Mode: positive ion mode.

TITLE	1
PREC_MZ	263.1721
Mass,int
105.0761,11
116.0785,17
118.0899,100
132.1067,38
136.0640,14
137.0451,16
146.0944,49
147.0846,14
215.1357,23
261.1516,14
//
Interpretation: Not annotated. tR 0.4 min.

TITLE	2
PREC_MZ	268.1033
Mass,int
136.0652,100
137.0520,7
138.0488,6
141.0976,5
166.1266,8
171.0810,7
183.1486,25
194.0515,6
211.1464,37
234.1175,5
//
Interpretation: Best ion formula, uncertain: C10H14N5O4+. A better scan would help confirm this. Some main peaks are unassigned, so the spectrum may be mixed. tR 0.8 min.

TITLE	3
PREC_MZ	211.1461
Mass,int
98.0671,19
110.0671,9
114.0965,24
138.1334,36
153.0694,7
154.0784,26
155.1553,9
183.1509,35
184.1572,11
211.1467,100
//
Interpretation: Precursor loses CO to 183.1509. Small ions: 155.1553 C9H19N2+. tR 2.9 min.

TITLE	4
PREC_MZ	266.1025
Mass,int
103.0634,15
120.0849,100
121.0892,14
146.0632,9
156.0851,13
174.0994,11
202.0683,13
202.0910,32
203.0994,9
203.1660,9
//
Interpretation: The ion is C13H16NO5+. A better scan would help confirm this. Some main peaks are unassigned, so the spectrum may be mixed. tR 2.9 min.

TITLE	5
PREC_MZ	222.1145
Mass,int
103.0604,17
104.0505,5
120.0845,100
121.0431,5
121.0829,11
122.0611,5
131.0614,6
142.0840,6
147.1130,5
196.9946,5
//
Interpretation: Small ions: 104.0505 C7H6N+. Tentative formulas, best first: C9H20NO3S+ 0.18. tR 3.3 min.

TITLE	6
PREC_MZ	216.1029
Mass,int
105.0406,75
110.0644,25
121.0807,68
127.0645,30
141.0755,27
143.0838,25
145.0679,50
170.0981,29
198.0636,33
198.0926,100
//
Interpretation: Precursor loses H2O to 198.0926, CH2O2 to 170.0981. tR 3.5 min.

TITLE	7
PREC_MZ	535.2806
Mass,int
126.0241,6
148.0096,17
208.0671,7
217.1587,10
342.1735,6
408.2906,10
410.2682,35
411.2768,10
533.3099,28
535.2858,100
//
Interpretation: Unassigned. tR 3.7 min.

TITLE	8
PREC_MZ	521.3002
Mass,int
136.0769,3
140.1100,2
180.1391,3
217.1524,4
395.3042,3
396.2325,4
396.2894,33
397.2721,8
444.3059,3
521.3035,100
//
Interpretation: Small ions: 136.0769 C8H10NO+. tR 3.8 min.

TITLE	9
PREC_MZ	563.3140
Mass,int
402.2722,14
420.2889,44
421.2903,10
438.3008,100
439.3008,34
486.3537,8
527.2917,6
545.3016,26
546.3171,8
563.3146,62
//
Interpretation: Tentative formulas, best first: C30H47N2O6S+ 0.63. If right, neutral C30H46N2O6S, [M+H]+. If C30H47N2O6S+: fragment formulas: 545.3016 C30H45N2O5S+, 527.2917 C30H43N2O4S+, 420.2889 C28H38NO2+. tR 3.9 min.

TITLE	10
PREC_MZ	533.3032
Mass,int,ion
148.0070,12,C4H6NO3S+
335.2378,15,
353.2440,7,C19H33N2O4+
390.2798,27,C27H36NO+
407.3028,13,C24H41NO4+•
408.2878,80,C27H38NO2+
409.2927,23,
411.2475,9,C25H35N2OS+
515.2950,14,C29H43N2O4S+
533.3030,100,C29H45N2O5S+ precursor
//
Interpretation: Best ion formula, uncertain: C29H45N2O5S+. Class: Steroids and steroid derivatives. Estimated probability 0.50. tR 4.0 min.

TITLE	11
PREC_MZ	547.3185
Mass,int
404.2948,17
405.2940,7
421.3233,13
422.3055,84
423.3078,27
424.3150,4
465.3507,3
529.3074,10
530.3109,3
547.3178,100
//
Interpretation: Precursor loses H2O to 529.3074. Tentative formulas, best first: C30H47N2O5S+ 0.54. If right, neutral C30H46N2O5S, [M+H]+. If C30H47N2O5S+: fragment formulas: 529.3074 C30H45N2O4S+, 422.3055 C28H40NO2+, 405.2940 C24H41N2OS+, 404.2948 C28H38NO+. tR 4.2 min.

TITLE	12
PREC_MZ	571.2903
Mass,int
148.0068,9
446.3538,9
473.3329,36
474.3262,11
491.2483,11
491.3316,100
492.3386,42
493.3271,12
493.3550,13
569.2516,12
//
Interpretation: C27H48NaO9S+; most likely C27H48O9S as [M+Na]+. No structure assigned. tR 4.5 min.

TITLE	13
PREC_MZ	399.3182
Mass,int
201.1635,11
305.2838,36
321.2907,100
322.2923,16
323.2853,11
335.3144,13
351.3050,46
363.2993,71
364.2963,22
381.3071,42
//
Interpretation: Precursor loses H2O to 381.3071, 2 H2O to 363.2993. tR 5.2 min.

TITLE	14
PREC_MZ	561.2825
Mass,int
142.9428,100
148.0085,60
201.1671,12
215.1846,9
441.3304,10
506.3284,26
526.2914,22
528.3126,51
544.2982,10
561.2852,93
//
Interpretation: Not annotated. tR 5.5 min.

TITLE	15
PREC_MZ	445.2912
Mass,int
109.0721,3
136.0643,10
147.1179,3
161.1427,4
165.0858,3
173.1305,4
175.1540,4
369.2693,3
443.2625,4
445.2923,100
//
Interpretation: Best ion formula, uncertain: C25H42NaO5+. A better scan would help confirm this. tR 5.5 min.

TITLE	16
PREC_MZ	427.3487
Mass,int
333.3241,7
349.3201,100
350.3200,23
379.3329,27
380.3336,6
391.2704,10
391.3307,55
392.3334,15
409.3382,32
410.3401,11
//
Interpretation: Precursor loses H2O to 409.3382, 2 H2O to 391.3307. tR 5.6 min.

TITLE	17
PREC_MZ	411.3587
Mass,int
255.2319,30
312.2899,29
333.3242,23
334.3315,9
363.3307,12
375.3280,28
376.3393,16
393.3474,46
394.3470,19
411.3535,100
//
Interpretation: Precursor loses H2O to 393.3474. Tentative formulas, best first: C24H47N2O3+ 0.84. If right, neutral C24H46N2O3, [M+H]+. If C24H47N2O3+: main product ions: 393.3474 C24H45N2O2+, 333.3242 C22H41N2+, 312.2899 C19H38NO2+, 255.2319 C16H31O2+. tR 5.7 min.

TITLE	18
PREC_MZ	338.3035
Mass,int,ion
95.0936,16,
109.1078,11,
135.0830,12,
135.1211,14,
139.0776,19,
292.2989,16,C20H38N+
303.2677,20,C21H35O+
321.2776,100,C21H37O2+
322.2817,23,
338.3019,22,C21H40NO2+ precursor
//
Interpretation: Best ion formula, uncertain: C21H40NO2+. A better scan would help confirm this. Estimated probability 0.82. tR 5.8 min.

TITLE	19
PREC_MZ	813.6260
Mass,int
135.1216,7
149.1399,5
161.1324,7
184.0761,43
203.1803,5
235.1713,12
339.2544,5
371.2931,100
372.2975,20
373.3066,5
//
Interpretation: Small ions: 161.1324 C12H17+, 149.1399 C5H17N4O+. tR 5.9 min.

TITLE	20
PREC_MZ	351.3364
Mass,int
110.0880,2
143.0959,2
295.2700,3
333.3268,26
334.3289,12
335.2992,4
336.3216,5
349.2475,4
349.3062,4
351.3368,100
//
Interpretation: Best ion formula, uncertain: C22H43N2O+. tR 6.0 min.

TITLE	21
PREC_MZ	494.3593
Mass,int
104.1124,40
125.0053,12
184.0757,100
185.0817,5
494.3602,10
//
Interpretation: The ion is C25H53NO6P+. A better scan would help confirm this. tR 6.0 min.

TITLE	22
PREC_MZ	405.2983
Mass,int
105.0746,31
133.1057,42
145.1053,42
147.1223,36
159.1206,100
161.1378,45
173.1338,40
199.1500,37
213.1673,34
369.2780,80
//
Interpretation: The ion is C25H41O4+. A better scan would help confirm this. Some main peaks are unassigned, so the spectrum may be mixed. tR 6.1 min.

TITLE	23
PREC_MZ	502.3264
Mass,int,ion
104.1133,13,
146.9839,16,C4H4O4P+
184.0742,2,
399.2280,3,
443.2513,100,C21H41NaO6P+
444.2577,25,
445.1747,3,
445.2702,53,C21H43NaO6P+
446.2603,8,
502.3249,7,C24H50NNaO6P+ precursor
//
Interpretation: C24H50NNaO6P+; most likely C24H50NO6P as [M+Na]+. No structure assigned. Class: Glycerophospholipids. Estimated probability 0.94. tR 6.1 min.

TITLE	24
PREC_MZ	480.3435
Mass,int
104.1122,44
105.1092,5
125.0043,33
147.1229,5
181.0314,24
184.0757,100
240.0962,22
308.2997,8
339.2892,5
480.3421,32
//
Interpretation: Best ion formula, uncertain: C24H51NO6P+. A better scan would help confirm this. tR 6.2 min.

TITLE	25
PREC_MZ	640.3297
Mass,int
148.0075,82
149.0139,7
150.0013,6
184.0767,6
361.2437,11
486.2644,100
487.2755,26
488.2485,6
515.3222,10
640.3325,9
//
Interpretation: Tentative formulas, best first: C36H50NO7S+ 0.21. tR 6.2 min.

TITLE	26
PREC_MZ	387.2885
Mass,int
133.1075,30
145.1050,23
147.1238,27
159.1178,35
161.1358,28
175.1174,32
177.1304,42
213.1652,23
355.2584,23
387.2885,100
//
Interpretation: The ion is C25H39O3+. Some main peaks are unassigned, so the spectrum may be mixed. tR 6.2 min.

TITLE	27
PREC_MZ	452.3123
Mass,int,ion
98.9925,11,
134.0631,7,
155.0141,18,
207.0672,8,
280.3002,100,C19H38N+
281.3046,31,
294.2803,10,C19H36NO+
317.2931,8,
319.2769,9,
449.3352,7,
//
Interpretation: Likely the lipid LPE O-17:1 (C22H46NO6P, [M+H]+). A better scan would help confirm this. Estimated probability 0.84. tR 6.3 min.

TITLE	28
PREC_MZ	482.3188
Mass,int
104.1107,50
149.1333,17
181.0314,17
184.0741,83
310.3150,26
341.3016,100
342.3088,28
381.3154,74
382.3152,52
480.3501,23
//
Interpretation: Precursor loses C2H8NO4P to 341.3016. Small ions: 149.1333 C11H17+. tR 6.3 min.

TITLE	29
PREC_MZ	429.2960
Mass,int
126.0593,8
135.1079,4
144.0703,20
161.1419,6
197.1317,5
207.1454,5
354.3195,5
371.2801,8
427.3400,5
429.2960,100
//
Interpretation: Best ion formula, uncertain: C25H42NaO4+. A better scan would help confirm this. tR 6.4 min.

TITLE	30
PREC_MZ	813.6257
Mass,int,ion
161.1366,6,
175.1519,5,
184.0770,27,
189.1671,6,
201.1664,7,
215.1824,7,
243.2117,5,C18H27+
339.2665,6,C24H35O+
371.2934,100,C25H39O2+
372.2981,28,
//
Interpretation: Best ion formula, uncertain: C50H85O8+. A better scan would help confirm this. Estimated probability 0.75. tR 6.4 min.

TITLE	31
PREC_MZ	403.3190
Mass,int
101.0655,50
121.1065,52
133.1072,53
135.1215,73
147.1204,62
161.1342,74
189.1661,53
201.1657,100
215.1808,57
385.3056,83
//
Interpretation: The ion is C26H43O3+. A better scan would help confirm this. Some main peaks are unassigned, so the spectrum may be mixed. tR 6.7 min.

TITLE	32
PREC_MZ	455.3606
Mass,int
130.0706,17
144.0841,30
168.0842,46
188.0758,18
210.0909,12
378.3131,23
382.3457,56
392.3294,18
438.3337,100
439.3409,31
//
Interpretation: Precursor loses NH3 to 438.3337. Tentative formulas, best first: C24H47N4O4+ 0.36. tR 6.7 min.

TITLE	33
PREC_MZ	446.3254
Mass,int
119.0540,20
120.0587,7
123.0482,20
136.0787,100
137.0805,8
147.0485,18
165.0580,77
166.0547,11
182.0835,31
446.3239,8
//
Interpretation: The ion is C27H44NO4+. A better scan would help confirm this. Some main peaks are unassigned, so the spectrum may be mixed. tR 6.9 min.

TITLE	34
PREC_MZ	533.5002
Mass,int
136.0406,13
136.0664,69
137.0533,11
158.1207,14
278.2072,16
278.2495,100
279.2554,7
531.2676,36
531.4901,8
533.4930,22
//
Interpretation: Best ion formula, uncertain: C32H66N2NaO2+. Another ion of the same compound would help confirm this. tR 7.0 min.

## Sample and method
Source given for the study: animalia
Acquired on: maXis
Preparation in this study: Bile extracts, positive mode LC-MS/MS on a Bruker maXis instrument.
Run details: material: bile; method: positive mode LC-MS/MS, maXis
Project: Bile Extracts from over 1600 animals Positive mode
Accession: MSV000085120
